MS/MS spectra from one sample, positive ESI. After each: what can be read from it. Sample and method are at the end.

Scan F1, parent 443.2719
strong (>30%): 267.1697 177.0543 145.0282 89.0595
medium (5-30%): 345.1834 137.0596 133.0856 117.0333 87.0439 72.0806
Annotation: Fragments with one fitting formula: 137.0596 C8H9O2+, 133.0856 C6H13O3+, 89.0595 C4H9O2+, 87.0439 C4H7O2+, 72.0806 C4H10N+. Possible markers: 89.0595 (polyethylene glycol unit). Retention time: 280 s.

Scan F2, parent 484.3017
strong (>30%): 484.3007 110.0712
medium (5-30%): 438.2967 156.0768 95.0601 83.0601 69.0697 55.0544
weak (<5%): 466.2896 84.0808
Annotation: Likely formula C24H41N3O7 ([M+H]+, ion C24H42N3O7+). Likely class: Carboxylic acids and derivatives. This scan alone may not settle the call. Retention time: 281 s.
Peak assignments: 55.0544 = C4H7+ | 69.0697 = C5H9+ | 83.0601 = C4H7N2+ | 84.0808 = C5H10N+ | 95.0601 = C5H7N2+ | 110.0712 = C5H8N3+ | 156.0768 = C6H10N3O2+ | 438.2967 = C23H40N3O5+ (CH2O2 lost) | 466.2896 = C24H40N3O6+ (H2O lost) | 484.3007 = precursor

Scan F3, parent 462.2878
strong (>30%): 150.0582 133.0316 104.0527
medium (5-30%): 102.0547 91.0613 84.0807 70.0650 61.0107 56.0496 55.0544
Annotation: Ion formula probably C23H44NO6S+. Retention time: 281 s.
Peak assignments: 55.0544 = C4H7+ | 56.0496 = C3H6N+ | 61.0107 = C2H5S+ | 70.0650 = C4H8N+ | 84.0807 = C5H10N+ | 102.0547 = C4H8NO2+ | 104.0527 = C4H10NS+ | 133.0316 = C5H9O2S+ | 150.0582 = C5H12NO2S+

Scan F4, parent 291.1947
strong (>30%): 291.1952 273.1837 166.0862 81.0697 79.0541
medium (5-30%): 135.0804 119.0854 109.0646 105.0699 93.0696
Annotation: Losses from the precursor: H2O to 273.1837. Fragments with one fitting formula: 135.0804 C9H11O+, 119.0854 C9H11+, 109.0646 C7H9O+, 105.0699 C8H9+, 93.0696 C7H9+, 81.0697 C6H9+, 79.0541 C6H7+. Retention time: 283 s.

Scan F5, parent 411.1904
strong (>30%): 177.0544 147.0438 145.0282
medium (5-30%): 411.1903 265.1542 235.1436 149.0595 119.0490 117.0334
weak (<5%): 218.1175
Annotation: [M+H]+ of C23H26N2O5, probably COc1cc(C=CC(=O)NCCCCNC(=O)C=Cc2ccc(O)cc2)ccc1O. Likely class: Cinnamic acids and derivatives. Retention time: 283 s.
Peak assignments: 117.0334 = C8H5O+ | 119.0490 = C8H7O+ (piece *C=Cc1ccc(O)cc1) | 145.0282 = C9H5O2+ | 147.0438 = C9H7O2+ coumaroyl acylium | 149.0595 = C9H9O2+ | 177.0544 = C10H9O3+ feruloyl acylium | 218.1175 = C13H16NO2+ (piece *CCCCNC(=O)C=Cc1ccc(O)cc1) | 235.1436 = C13H19N2O2+ (piece *NCCCCNC(=O)C=Cc1ccc(O)cc1) | 265.1542 = C14H21N2O3+ (C9H6O2 lost) | 411.1903 = precursor
Structure candidates for C23H26N2O5 [M+H]+, most likely first: COc1cc(C=CC(=O)NCCCCNC(=O)C=Cc2ccc(O)cc2)ccc1O 0.73 | Coumaroyl feruloylputrescine, COc1cc(C=CC(=O)N(CCCCN)C(=O)C=Cc2ccc(O)cc2)ccc1O 0.04 | other 0.23

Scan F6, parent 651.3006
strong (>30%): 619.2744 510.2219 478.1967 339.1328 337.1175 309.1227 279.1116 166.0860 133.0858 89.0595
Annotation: Ion formula probably C34H43N4O9+. Retention time: 283 s.
Peak assignments: 166.0860 = C9H12NO2+ | 279.1116 = C17H15N2O2+ | 309.1227 = C18H17N2O3+ | 337.1175 = C19H17N2O4+ | 339.1328 = C19H19N2O4+ | 478.1967 = C26H28N3O6+ (C8H15NO3 lost) | 510.2219 = C27H32N3O7+ (C7H11NO2 lost) | 619.2744 = C33H39N4O8+ (CH4O lost)

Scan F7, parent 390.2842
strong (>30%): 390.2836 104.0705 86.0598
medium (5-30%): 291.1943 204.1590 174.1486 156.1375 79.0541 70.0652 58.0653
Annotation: Ion formula probably C20H40NO6+. This scan alone may not settle the call. Retention time: 285 s.
Peak assignments: 58.0653 = C3H8N+ | 70.0652 = C4H8N+ | 79.0541 = C6H7+ | 86.0598 = C4H8NO+ | 104.0705 = C4H10NO2+ | 156.1375 = C9H18NO+ | 174.1486 = C9H20NO2+ | 204.1590 = C10H22NO3+ (C10H18O3 lost) | 291.1943 = C18H27O3+ (C2H13NO3 lost) | 390.2836 = precursor

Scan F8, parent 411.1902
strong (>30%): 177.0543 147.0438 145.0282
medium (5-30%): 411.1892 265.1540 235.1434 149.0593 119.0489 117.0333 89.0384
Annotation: [M+H]+ of C23H26N2O5, probably COc1cc(C=CC(=O)NCCCCNC(=O)C=Cc2ccc(O)cc2)ccc1O. Retention time: 286 s.
Peak assignments: 89.0384 = C7H5+ | 117.0333 = C8H5O+ | 119.0489 = C8H7O+ (piece *C=Cc1ccc(O)cc1) | 145.0282 = C9H5O2+ | 147.0438 = C9H7O2+ coumaroyl acylium | 149.0593 = C9H9O2+ | 177.0543 = C10H9O3+ feruloyl acylium | 235.1434 = C13H19N2O2+ (piece *NCCCCNC(=O)C=Cc1ccc(O)cc1) | 265.1540 = C14H21N2O3+ (C9H6O2 lost) | 411.1892 = precursor
Structure candidates for C23H26N2O5 [M+H]+, most likely first: COc1cc(C=CC(=O)NCCCCNC(=O)C=Cc2ccc(O)cc2)ccc1O 0.73 | Coumaroyl feruloylputrescine, COc1cc(C=CC(=O)N(CCCCN)C(=O)C=Cc2ccc(O)cc2)ccc1O 0.04 | other 0.23

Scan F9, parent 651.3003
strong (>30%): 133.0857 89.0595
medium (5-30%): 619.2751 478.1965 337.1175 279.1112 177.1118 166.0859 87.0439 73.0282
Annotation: Likely formula C34H42N4O9 ([M+H]+, ion C34H43N4O9+). This scan alone may not settle the call. Retention time: 288 s.
Peak assignments: 73.0282 = C3H5O2+ | 87.0439 = C4H7O2+ | 166.0859 = C9H12NO2+ | 337.1175 = C19H17N2O4+ | 478.1965 = C26H28N3O6+ (C8H15NO3 lost) | 619.2751 = C33H39N4O8+ (CH4O lost)

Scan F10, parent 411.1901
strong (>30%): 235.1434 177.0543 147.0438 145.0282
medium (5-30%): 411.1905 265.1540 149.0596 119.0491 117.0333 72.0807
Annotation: [M+H]+ of C23H26N2O5, probably COc1cc(C=CC(=O)NCCCCNC(=O)C=Cc2ccc(O)cc2)ccc1O. Likely class: Cinnamic acids and derivatives. Retention time: 290 s.
Peak assignments: 72.0807 = C4H10N+ | 117.0333 = C8H5O+ | 119.0491 = C8H7O+ (piece *C=Cc1ccc(O)cc1) | 145.0282 = C9H5O2+ | 147.0438 = C9H7O2+ coumaroyl acylium | 149.0596 = C9H9O2+ | 177.0543 = C10H9O3+ feruloyl acylium | 235.1434 = C13H19N2O2+ (piece *NCCCCNC(=O)C=Cc1ccc(O)cc1) | 265.1540 = C14H21N2O3+ (C9H6O2 lost) | 411.1905 = precursor
Structure candidates for C23H26N2O5 [M+H]+, most likely first: COc1cc(C=CC(=O)NCCCCNC(=O)C=Cc2ccc(O)cc2)ccc1O 0.73 | Coumaroyl feruloylputrescine, COc1cc(C=CC(=O)N(CCCCN)C(=O)C=Cc2ccc(O)cc2)ccc1O 0.04 | other 0.23

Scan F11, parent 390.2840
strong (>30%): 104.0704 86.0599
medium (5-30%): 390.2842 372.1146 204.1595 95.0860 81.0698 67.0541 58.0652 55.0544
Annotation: Ion formula probably C20H40NO6+. This scan alone may not settle the call. Retention time: 291 s.
Peak assignments: 55.0544 = C4H7+ | 58.0652 = C3H8N+ | 67.0541 = C5H7+ | 81.0698 = C6H9+ | 86.0599 = C4H8NO+ | 95.0860 = C7H11+ | 104.0704 = C4H10NO2+ | 204.1595 = C10H22NO3+ (C10H18O3 lost) | 390.2842 = precursor

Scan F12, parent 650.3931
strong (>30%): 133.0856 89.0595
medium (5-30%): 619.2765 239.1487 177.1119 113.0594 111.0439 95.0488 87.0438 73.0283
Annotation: Likely formula C28H56O15 ([M+NH4]+, ion C28H60NO15+). Retention time: 291 s.
Peak assignments: 73.0283 = C3H5O2+ | 87.0438 = C4H7O2+ | 89.0595 = C4H9O2+ | 95.0488 = C6H7O+ | 111.0439 = C6H7O2+ | 113.0594 = C6H9O2+ | 133.0856 = C6H13O3+ | 177.1119 = C8H17O4+ | 239.1487 = C10H23O6+
Structure candidates, most likely first: COC(=O)CCOCCOCCOCCOCCOCCOCCOCCOCCOCCOCCOCCOCCO as [M+NH4]+ 0.24 | CC(=O)OCCOCCOCCOCCOCCOCCOCCOCCOCCOCCOCCOCCOCCO as [M+NH4]+ 0.09 | NOCCOCCOCCOCCOCCOCCOCCOCCOCCOCCOCCOCCOCCOCCO as [M+H]+ 0.07 | O=CCOCCOCCOCCOCCOCCOCCOCCOCCOCCOCCOCCOCCOCCO as [M+NH4]+ (in silico) 0.03 | other 0.57

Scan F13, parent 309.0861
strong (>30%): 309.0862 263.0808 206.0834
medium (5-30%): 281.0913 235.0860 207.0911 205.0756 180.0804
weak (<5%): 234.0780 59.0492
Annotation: [M+H]+ of C17H12N2O4; best candidate, uncertain: Flazin, O=C(O)c1cc2c([nH]c3ccccc32)c(-c2ccc(CO)o2)n1. Retention time: 296 s.
Peak assignments: 180.0804 = C13H10N+ (C4H3NO4 lost) | 205.0756 = C14H9N2+ (C3H4O4 lost) | 206.0834 = C14H10N2+• | 207.0911 = C14H11N2+ (C3H2O4 lost) | 235.0860 = C15H11N2O+ (C2H2O3 lost) | 263.0808 = C16H11N2O2+ (CH2O2 lost) | 281.0913 = C16H13N2O3+ (CO lost) | 309.0862 = precursor
Structure candidates for C17H12N2O4 [M+H]+, most likely first: Flazin, O=C(O)c1cc2c([nH]c3ccccc32)c(-c2ccc(CO)o2)n1 0.70 | other 0.30

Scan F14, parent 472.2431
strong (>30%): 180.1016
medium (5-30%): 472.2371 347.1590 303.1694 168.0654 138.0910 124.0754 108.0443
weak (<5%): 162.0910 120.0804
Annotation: Ion formula probably C25H34N3O6+. This ion alone may not settle the call. Retention time: 296 s.
Peak assignments: 108.0443 = C6H6NO+ | 120.0804 = C8H10N+ | 124.0754 = C7H10NO+ | 138.0910 = C8H12NO+ | 168.0654 = C8H10NO3+ | 180.1016 = C10H14NO2+ | 303.1694 = C17H23N2O3+ (C8H11NO3 lost) | 347.1590 = C18H23N2O5+ (C7H11NO lost)

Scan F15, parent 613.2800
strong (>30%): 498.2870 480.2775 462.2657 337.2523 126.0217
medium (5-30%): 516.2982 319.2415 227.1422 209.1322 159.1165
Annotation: Ion formula C26H49N2O10S2+; adduct and structure open. Likely class: Steroids and steroid derivatives. Retention time: 296 s.
Peak assignments: 126.0217 = C2H8NO3S+ | 159.1165 = C12H15+ | 227.1422 = C16H19O+ | 516.2982 = C26H46NO7S+ (H3NO3S lost)

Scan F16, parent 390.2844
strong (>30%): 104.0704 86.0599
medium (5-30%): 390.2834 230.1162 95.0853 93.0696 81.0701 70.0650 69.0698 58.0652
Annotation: Ion formula probably C20H40NO6+. This scan alone may not settle the call. Retention time: 300 s.
Peak assignments: 58.0652 = C3H8N+ | 69.0698 = C5H9+ | 70.0650 = C4H8N+ | 81.0701 = C6H9+ | 86.0599 = C4H8NO+ | 93.0696 = C7H9+ | 95.0853 = C7H11+ | 104.0704 = C4H10NO2+ | 390.2834 = precursor

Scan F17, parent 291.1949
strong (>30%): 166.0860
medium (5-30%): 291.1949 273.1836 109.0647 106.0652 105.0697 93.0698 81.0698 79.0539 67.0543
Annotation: Ion formula C18H27O3+; adduct and structure open. Some main peaks are unassigned, so the spectrum may be mixed. Retention time: 301 s.

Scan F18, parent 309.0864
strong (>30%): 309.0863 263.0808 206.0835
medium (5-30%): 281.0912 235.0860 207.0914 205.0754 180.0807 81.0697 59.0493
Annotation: [M+H]+ of C17H12N2O4, probably Flazin, O=C(O)c1cc2c([nH]c3ccccc32)c(-c2ccc(CO)o2)n1. Retention time: 303 s.
Peak assignments: 180.0807 = C13H10N+ (C4H3NO4 lost) | 205.0754 = C14H9N2+ (C3H4O4 lost) | 206.0835 = C14H10N2+• | 207.0914 = C14H11N2+ (C3H2O4 lost) | 235.0860 = C15H11N2O+ (C2H2O3 lost) | 263.0808 = C16H11N2O2+ (CH2O2 lost) | 281.0912 = C16H13N2O3+ (CO lost) | 309.0863 = precursor
Structure candidates for C17H12N2O4 [M+H]+, most likely first: Flazin, O=C(O)c1cc2c([nH]c3ccccc32)c(-c2ccc(CO)o2)n1 0.72 | other 0.28

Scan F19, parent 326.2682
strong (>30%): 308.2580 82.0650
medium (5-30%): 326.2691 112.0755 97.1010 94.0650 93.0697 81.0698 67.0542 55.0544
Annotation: A weak lead: SPB 19:3;O3, C19H35NO3, [M+H]+. Retention time: 303 s.
Peak assignments: 55.0544 = C4H7+ | 67.0542 = C5H7+ | 81.0698 = C6H9+ | 82.0650 = C5H8N+ | 93.0697 = C7H9+ | 94.0650 = C6H8N+ | 97.1010 = C7H13+ | 112.0755 = C6H10NO+ | 308.2580 = C19H34NO2+ (H2O lost) | 326.2691 = precursor

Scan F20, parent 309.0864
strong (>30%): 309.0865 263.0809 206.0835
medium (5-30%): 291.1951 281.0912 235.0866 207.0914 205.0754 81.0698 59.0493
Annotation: [M+H]+ of C17H12N2O4, probably Flazin, O=C(O)c1cc2c([nH]c3ccccc32)c(-c2ccc(CO)o2)n1. Likely class: Harmala alkaloids. Retention time: 306 s.
Peak assignments: 205.0754 = C14H9N2+ (C3H4O4 lost) | 206.0835 = C14H10N2+• | 207.0914 = C14H11N2+ (C3H2O4 lost) | 235.0866 = C15H11N2O+ (C2H2O3 lost) | 263.0809 = C16H11N2O2+ (CH2O2 lost) | 281.0912 = C16H13N2O3+ (CO lost) | 309.0865 = precursor
Structure candidates for C17H12N2O4 [M+H]+, most likely first: Flazin, O=C(O)c1cc2c([nH]c3ccccc32)c(-c2ccc(CO)o2)n1 0.72 | other 0.28

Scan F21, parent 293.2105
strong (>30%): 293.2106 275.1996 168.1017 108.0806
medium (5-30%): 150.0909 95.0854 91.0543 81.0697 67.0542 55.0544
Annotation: Ion formula C18H29O3+; adduct and structure open. Retention time: 307 s.
Peak assignments: 55.0544 = C4H7+ | 67.0542 = C5H7+ | 81.0697 = C6H9+ | 91.0543 = C7H7+ | 95.0854 = C7H11+ (C11H18O3 lost) | 275.1996 = C18H27O2+ (H2O lost) | 293.2106 = precursor

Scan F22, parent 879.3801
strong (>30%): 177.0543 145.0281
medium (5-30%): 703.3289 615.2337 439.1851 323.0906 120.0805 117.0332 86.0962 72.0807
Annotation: Likely formula C48H54N4O12 ([M+H]+, ion C48H55N4O12+). Retention time: 308 s.
Peak assignments: 72.0807 = C4H10N+ | 86.0962 = C5H12N+ | 117.0332 = C8H5O+ | 120.0805 = C8H10N+ | 145.0281 = C9H5O2+ | 177.0543 = C10H9O3+ | 323.0906 = C19H15O5+ | 439.1851 = C24H27N2O6+ | 615.2337 = C34H35N2O9+

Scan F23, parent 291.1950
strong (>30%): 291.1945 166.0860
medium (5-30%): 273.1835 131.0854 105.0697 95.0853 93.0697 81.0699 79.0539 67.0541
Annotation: Ion formula C18H27O3+; adduct and structure open. Retention time: 308 s.
Peak assignments: 67.0541 = C5H7+ | 79.0539 = C6H7+ | 81.0699 = C6H9+ | 93.0697 = C7H9+ (C11H18O3 lost) | 95.0853 = C7H11+ (C11H16O3 lost) | 105.0697 = C8H9+ (C10H18O3 lost) | 131.0854 = C10H11+ (C8H16O3 lost) | 273.1835 = C18H25O2+ (H2O lost) | 291.1945 = precursor

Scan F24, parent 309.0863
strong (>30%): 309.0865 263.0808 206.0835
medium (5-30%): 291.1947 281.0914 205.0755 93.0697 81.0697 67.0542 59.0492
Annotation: [M+H]+ of C17H12N2O4, probably Flazin, O=C(O)c1cc2c([nH]c3ccccc32)c(-c2ccc(CO)o2)n1. Likely class: Harmala alkaloids. Retention time: 309 s.
Peak assignments: 67.0542 = C5H7+ | 205.0755 = C14H9N2+ (C3H4O4 lost) | 206.0835 = C14H10N2+• | 263.0808 = C16H11N2O2+ (CH2O2 lost) | 281.0914 = C16H13N2O3+ (CO lost) | 309.0865 = precursor
Structure candidates for C17H12N2O4 [M+H]+, most likely first: Flazin, O=C(O)c1cc2c([nH]c3ccccc32)c(-c2ccc(CO)o2)n1 0.72 | other 0.28

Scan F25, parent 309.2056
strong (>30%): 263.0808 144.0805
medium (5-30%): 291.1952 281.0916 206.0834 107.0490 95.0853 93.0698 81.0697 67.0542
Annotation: Ion formula C18H29O4+; adduct and structure open. This scan alone may not settle the call. Some main peaks are unassigned, so the spectrum may be mixed. Retention time: 312 s.

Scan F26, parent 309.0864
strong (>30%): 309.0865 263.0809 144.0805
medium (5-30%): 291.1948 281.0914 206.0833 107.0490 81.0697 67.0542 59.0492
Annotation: Likely formula C17H12N2O4 ([M+H]+, ion C17H13N2O4+). Retention time: 313 s.

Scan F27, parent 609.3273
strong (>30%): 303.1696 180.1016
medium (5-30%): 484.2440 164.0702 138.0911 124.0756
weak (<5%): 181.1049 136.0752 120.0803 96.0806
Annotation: Likely formula C33H44N4O7 ([M+H]+, ion C33H45N4O7+). Retention time: 314 s.
Peak assignments: 120.0803 = C8H10N+ | 124.0756 = C7H10NO+ | 138.0911 = C8H12NO+ | 164.0702 = C9H10NO2+ | 180.1016 = C10H14NO2+ | 303.1696 = C17H23N2O3+ | 484.2440 = C26H34N3O6+ (C7H11NO lost)
Structure candidates for C33H44N4O7 [M+H]+, most likely first: CCC1=C(C)C(Cc2[nH]c(Cc3[nH]c(CC4NC(=O)C(C)=C4CCO)c(C)c3CCC(=O)O)c(CCC(=O)O)c2C)NC1=O 0.30 | CC=C1C(=O)NC(Cc2[nH]c(Cc3[nH]c(=CC4NC(=O)C(C)C4CC)c(=CO)c3CCC(=O)O)c(CCC(=O)O)c2C)C1C 0.04 | CCC1C(=O)NC(Cc2[nH]c(Cc3[nH]c(C=C4NC(=O)C(C)C4CC)c(C)c3CCC(=O)O)c(CCC(=O)O)c2C)C1=CO 0.04 | other 0.62

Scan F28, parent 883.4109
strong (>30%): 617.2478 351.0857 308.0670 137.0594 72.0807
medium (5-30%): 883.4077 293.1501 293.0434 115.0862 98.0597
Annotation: Ion formula probably C48H59N4O12+. Retention time: 314 s.
Peak assignments: 72.0807 = C4H10N+ | 98.0597 = C5H8NO+ | 115.0862 = C5H11N2O+ | 137.0594 = C8H9O2+ | 293.0434 = C17H9O5+ | 293.1501 = C15H21N2O4+ | 308.0670 = C16H10N3O4+ | 351.0857 = C20H15O6+ | 617.2478 = C34H37N2O9+ | 883.4077 = precursor

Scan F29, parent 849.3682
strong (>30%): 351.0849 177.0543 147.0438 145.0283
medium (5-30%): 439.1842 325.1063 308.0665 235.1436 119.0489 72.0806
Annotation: Likely formula C47H52N4O11 ([M+H]+, ion C47H53N4O11+). Retention time: 314 s.
Peak assignments: 72.0806 = C4H10N+ | 119.0489 = C8H7O+ | 145.0283 = C9H5O2+ | 147.0438 = C9H7O2+ | 177.0543 = C10H9O3+ | 235.1436 = C13H19N2O2+ | 308.0665 = C16H10N3O4+ | 325.1063 = C19H17O5+ | 351.0849 = C20H15O6+ | 439.1842 = C24H27N2O6+

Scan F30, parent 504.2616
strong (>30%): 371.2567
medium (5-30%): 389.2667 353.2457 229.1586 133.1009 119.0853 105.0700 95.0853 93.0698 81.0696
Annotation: Ion formula C24H42NO8S+; adduct and structure open. Retention time: 317 s.

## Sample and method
Organism: Mus musculus
Acquired on: Q Exactive
Sample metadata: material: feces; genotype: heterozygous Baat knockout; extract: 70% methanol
Dataset: BAAT knockout mouse metabolome
Repository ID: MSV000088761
